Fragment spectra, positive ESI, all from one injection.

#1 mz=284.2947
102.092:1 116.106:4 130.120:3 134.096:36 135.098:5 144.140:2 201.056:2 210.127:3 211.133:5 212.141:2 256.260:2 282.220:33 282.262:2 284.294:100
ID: Ion formula probably C18H38NO+. RT 530 s.

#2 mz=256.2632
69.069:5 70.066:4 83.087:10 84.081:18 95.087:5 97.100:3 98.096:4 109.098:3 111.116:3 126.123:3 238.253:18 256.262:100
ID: The ion is C16H34NO+. A better scan would help confirm this. RT 552 s.

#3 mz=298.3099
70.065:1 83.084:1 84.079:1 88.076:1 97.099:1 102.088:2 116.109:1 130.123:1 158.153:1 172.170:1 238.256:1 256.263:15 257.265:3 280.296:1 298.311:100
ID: Ion C19H40NO+, likely [M+H]+ of C19H39NO; structure open. Confidence 0.84. RT 555 s.
Fragment ions: m/z 298.311 precursor | m/z 256.263 C16H34NO+ (C3H6 lost) | m/z 172.170 C10H22NO+ | m/z 158.153 C9H20NO+ | m/z 130.123 C7H16NO+ | m/z 88.076 C4H10NO+ | m/z 83.084 C6H11+ | m/z 70.065 C4H8N+

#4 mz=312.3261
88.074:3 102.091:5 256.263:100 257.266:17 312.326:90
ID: Ion C20H42NO+, likely [M+H]+ of C20H41NO; structure open. Confidence 0.99. RT 558 s.
Ranked candidates for C20H41NO [M+H]+: Palmitamide, N-isobutyl-, CCCCCCCCCCCCCCCC(=O)NCC(C)C 0.09 | N-butylhexadecanamide, CCCCCCCCCCCCCCCC(=O)NCCCC 0.08 | not listed 0.83
Fragment ions: m/z 312.326 precursor | m/z 256.263 C16H34NO+ (C4H8 lost) | m/z 102.091 C5H12NO+

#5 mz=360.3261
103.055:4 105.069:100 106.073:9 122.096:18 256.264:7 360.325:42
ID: [M+H]+ of C24H41NO; probably C16 0 N-Acyl 2-phenylethylamine, CCCCCCCCCCCCCCCC(=O)NCCc1ccccc1 or a near isomer. Class: Fatty Acyls. Confidence 0.80. RT 565 s.
Ranked candidates for C24H41NO [M+H]+: C16 0 N-Acyl 2-phenylethylamine, CCCCCCCCCCCCCCCC(=O)NCCc1ccccc1 0.80 | not listed 0.20
Fragment ions: m/z 360.325 precursor | m/z 256.264 C16H34NO+ | m/z 122.096 C8H12N+ | m/z 105.069 C8H9+

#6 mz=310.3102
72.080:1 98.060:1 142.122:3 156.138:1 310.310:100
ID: Ion C20H40NO+, likely [M+H]+ of C20H39NO; structure open. Confidence 0.94. RT 567 s.
Ranked candidates for C20H39NO [M+H]+: 1-Hexadecanoylpyrrolidine, CCCCCCCCCCCCCCCC(=O)N1CCCC1 0.30 | not listed 0.70
Fragment ions: m/z 310.310 precursor | m/z 156.138 C9H18NO+ | m/z 142.122 C8H16NO+ | m/z 98.060 C5H8NO+ | m/z 72.080 C4H10N+

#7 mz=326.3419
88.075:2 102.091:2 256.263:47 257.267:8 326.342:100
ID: Ion C21H44NO+, likely [M+H]+ of C21H43NO; structure open. Class: Fatty Acyls. Confidence 1.00. RT 571 s.
Ranked candidates for C21H43NO [M+H]+: amylamine-C16:0, CCCCCCCCCCCCCCCC(=O)NCCCCC 0.16 | N-(3-methylbutyl)hexadecanamide, CCCCCCCCCCCCCCCC(=O)NCCC(C)C 0.10 | CCCCCCCCCCCCCCCC(=O)NCC(C)CC (in silico) 0.06 | not listed 0.68
Fragment ions: m/z 326.342 precursor | m/z 256.263 C16H34NO+ (C5H10 lost)

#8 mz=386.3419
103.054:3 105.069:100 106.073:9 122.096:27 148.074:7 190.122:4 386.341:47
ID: A weak lead: FA 18:1 amide of phenethylamine, C26H43NO, [M+H]+. Confidence 0.53. RT 572 s.
Fragment ions: m/z 386.341 precursor | m/z 122.096 C8H12N+ | m/z 105.069 C8H9+

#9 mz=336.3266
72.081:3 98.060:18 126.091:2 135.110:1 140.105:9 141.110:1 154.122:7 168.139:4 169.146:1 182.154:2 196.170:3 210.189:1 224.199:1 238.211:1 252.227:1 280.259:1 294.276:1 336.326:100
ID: A weak lead: FA 18:2 amide of isobutylamine, C22H41NO, [M+H]+. A better scan would help confirm this. Confidence 0.63. RT 572 s.
Fragment ions: m/z 336.326 precursor | m/z 224.199 C14H26NO+ | m/z 182.154 C11H20NO+ | m/z 154.122 C9H16NO+ | m/z 126.091 C7H12NO+ | m/z 98.060 C5H8NO+ | m/z 72.081 C4H10N+

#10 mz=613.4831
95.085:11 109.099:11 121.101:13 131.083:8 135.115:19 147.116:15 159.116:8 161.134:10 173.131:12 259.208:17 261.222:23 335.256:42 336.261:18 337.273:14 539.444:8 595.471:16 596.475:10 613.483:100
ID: Ion C39H65O5+, likely [M+H]+ of C39H64O5; structure open. Class: Glycerolipids. Confidence 0.93. RT 577 s.
Fragment ions: m/z 613.483 precursor | m/z 595.471 C39H63O4+ (H2O lost) | m/z 539.444 C36H59O3+ (C3H6O2 lost) | m/z 337.273 C21H37O3+ | m/z 335.256 C21H35O3+ | m/z 173.131 C13H17+ | m/z 159.116 C12H15+ | m/z 147.116 C11H15+ | m/z 135.115 C10H15+ | m/z 121.101 C9H13+ | m/z 95.085 C7H11+

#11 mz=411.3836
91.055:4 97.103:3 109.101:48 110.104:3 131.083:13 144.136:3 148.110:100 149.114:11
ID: Ion formula probably C26H51O3+. A better scan would help confirm this. RT 588 s.

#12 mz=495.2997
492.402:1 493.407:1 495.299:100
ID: Ion formula probably C33H39N2O2+. A better scan would help confirm this. RT 588 s.

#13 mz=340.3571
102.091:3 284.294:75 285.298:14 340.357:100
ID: [M+H]+ of C22H45NO; a weak lead is N-butyloctadecanamide, CCCCCCCCCCCCCCCCCC(=O)NCCCC or something close to it. Confidence 0.51. RT 593 s.
Ranked candidates for C22H45NO [M+H]+: N-butyloctadecanamide, CCCCCCCCCCCCCCCCCC(=O)NCCCC 0.13 | not listed 0.87
Fragment ions: m/z 340.357 precursor | m/z 284.294 C18H38NO+ (C4H8 lost)

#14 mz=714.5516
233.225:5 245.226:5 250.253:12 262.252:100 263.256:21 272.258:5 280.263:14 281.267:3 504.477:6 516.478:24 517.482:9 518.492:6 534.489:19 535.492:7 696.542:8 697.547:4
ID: A weak lead: HexCer 34:2;O3, C40H75NO9, [M+H]+. Confidence 0.53. RT 596 s.
Fragment ions: m/z 518.492 C34H64NO2+ | m/z 516.478 C34H62NO2+ | m/z 504.477 C33H62NO2+ | m/z 280.263 C18H34NO+ | m/z 272.258 C16H34NO2+ | m/z 262.252 C18H32N+ | m/z 250.253 C17H32N+ | m/z 245.226 C18H29+ | m/z 233.225 C17H29+

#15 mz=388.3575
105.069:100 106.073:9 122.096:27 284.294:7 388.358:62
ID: [M+H]+ of C26H45NO; a weak lead is N-(2-phenylethyl)octadecanamide, CCCCCCCCCCCCCCCCCC(=O)NCCc1ccccc1 or something close to it. This structure is predicted, not taken from a compound database. Class: Fatty Acyls. Confidence 0.68. RT 597 s.
Ranked candidates for C26H45NO [M+H]+: N-(2-phenylethyl)octadecanamide, CCCCCCCCCCCCCCCCCC(=O)NCCc1ccccc1 (in silico) 0.68 | not listed 0.32
Fragment ions: m/z 388.358 precursor | m/z 284.294 C18H38NO+ | m/z 122.096 C8H12N+ | m/z 105.069 C8H9+

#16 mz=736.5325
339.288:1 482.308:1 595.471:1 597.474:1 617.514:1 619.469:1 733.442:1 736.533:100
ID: A weak lead: HexCer 34:2;O3, C40H75NO9, [M+Na]+. Another ion of the same compound would help confirm this. Confidence 0.58. RT 598 s.
Fragment ions: m/z 736.533 precursor | m/z 617.514 C39H69O5+ | m/z 597.474 C38H63NO4+• | m/z 595.471 C39H63O4+ | m/z 339.288 C21H39O3+

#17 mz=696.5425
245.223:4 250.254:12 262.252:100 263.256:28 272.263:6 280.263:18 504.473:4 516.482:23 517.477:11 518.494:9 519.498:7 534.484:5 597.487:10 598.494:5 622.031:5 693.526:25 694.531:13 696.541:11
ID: Probably HexCer 34:3;O2, C40H73NO8, as [M+H]+. A better scan would help confirm this. Confidence 0.75. RT 599 s.
Fragment ions: m/z 696.541 precursor | m/z 597.487 C39H65O4+ (CH9NO4 lost) | m/z 534.484 C34H64NO3+ | m/z 280.263 C18H34NO+ | m/z 262.252 C18H32N+

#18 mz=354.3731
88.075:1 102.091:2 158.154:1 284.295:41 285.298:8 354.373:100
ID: Ion C23H48NO+, likely [M+H]+ of C23H47NO; structure open. Class: Fatty Acyls. Confidence 1.00. RT 606 s.
Ranked candidates for C23H47NO [M+H]+: amylamine-C18:0, CCCCCCCCCCCCCCCCCC(=O)NCCCCC 0.30 | N-(3-methylbutyl)octadecanamide, CCCCCCCCCCCCCCCCCC(=O)NCCC(C)C 0.14 | CCCCCNC(=O)CCCCCCCCCCCCCCC(C)C (in silico) 0.05 | CCCCCCCCCCCCCCCCCC(=O)NCC(C)CC (in silico) 0.04 | not listed 0.47
Fragment ions: m/z 354.373 precursor | m/z 284.295 C18H38NO+ (C5H10 lost)

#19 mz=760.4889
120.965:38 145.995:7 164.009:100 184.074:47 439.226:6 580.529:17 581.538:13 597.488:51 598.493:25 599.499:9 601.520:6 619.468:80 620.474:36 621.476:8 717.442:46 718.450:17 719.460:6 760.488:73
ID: The ion is C41H72NNaO8P+. Class: Glycerophospholipids. Confidence 0.98. RT 609 s.
Fragment ions: m/z 760.488 precursor | m/z 718.450 C39H68NaO8P+• | m/z 717.442 C39H67NaO8P+ (C2H5N lost) | m/z 580.529 C36H70NO4+ | m/z 184.074 C5H15NO4P+

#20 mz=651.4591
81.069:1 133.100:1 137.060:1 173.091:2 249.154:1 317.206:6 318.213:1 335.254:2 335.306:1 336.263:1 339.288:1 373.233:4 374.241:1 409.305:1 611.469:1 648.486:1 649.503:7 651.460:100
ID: Ion formula probably C39H64NaO6+. A better scan would help confirm this. Confidence 0.74. RT 615 s.
Fragment ions: m/z 651.460 precursor | m/z 409.305 C26H42NaO2+ | m/z 374.241 C21H35NaO4+• | m/z 373.233 C21H34NaO4+ | m/z 339.288 C21H39O3+ | m/z 335.254 C19H36NaO3+ | m/z 317.206 C18H30NaO3+ | m/z 137.060 C8H9O2+ | m/z 133.100 C10H13+ | m/z 81.069 C6H9+

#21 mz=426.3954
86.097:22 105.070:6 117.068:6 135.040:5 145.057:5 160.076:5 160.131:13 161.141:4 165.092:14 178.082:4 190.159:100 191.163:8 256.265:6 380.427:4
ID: Ranked ion formulas (unconfirmed): C26H52NO3+ 0.63. If right, neutral C26H51NO3, [M+H]+. If C26H52NO3+: assigned ions: 190.159 C13H20N+, 105.070 C8H9+, 86.097 C5H12N+. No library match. RT 616 s.

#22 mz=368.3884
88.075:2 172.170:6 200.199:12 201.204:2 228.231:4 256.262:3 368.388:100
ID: The ion is C24H50NO+. RT 618 s.

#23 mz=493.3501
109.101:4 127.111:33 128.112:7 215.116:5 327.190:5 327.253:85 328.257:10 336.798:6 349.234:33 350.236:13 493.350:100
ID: Ion formula probably C27H50NaO6+. RT 619 s.
Fragment ions: m/z 493.350 precursor | m/z 349.234 C19H34NaO4+ | m/z 327.253 C19H35O4+ | m/z 127.111 C8H15O+ | m/z 109.101 C8H13+

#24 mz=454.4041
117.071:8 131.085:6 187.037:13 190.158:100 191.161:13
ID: Ion formula probably C31H52NO+. Confidence 0.53. RT 622 s.
Ranked candidates for C31H51NO [M+H]+: CCCCCCCCC=CCCCCCCCC(=O)NC(=Cc1ccccc1)CCCCC (in silico) 0.10 | not listed 0.90
Fragment ions: m/z 190.158 C13H20N+ | m/z 131.085 C10H11+

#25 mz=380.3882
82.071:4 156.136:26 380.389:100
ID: The ion is C25H50NO+. A better scan would help confirm this. RT 622 s.

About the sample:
Source given for the study: food metagenome
Instrument: maXis
Extract: ethanol-water (19:1)
Material: Chocolate_sweet_or_dark_with_almonds
Setting: solid material, frozen
Method: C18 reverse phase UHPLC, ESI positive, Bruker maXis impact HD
Dataset: GFOP - Food - Beverage - Data set 1
